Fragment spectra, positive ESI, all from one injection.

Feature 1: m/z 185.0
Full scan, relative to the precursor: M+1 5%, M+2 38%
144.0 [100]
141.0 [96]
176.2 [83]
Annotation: Likely inorganic or metal-containing ion. A better scan would help confirm this. Eluted at 3412 s. CE 35.

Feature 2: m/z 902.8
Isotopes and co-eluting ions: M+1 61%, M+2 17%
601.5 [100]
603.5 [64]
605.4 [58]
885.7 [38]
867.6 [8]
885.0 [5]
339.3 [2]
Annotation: Best ion formula, uncertain: C57H108NO6+. A better scan would help confirm this. Eluted at 3124 s. CE 35.

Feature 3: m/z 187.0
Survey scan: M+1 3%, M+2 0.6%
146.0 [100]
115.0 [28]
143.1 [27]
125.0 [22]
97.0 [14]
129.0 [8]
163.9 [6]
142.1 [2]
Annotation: Likely inorganic or metal-containing ion. A better scan would help confirm this. Eluted at 3420 s. CE 35.

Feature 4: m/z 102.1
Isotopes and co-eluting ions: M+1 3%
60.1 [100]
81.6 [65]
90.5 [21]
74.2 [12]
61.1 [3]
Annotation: Best ion formula, uncertain: C5H12NO+. A better scan would help confirm this. Eluted at 2650 s. CE 35.

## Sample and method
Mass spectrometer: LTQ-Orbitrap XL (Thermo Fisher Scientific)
Sample metadata: blank or medium control
Title: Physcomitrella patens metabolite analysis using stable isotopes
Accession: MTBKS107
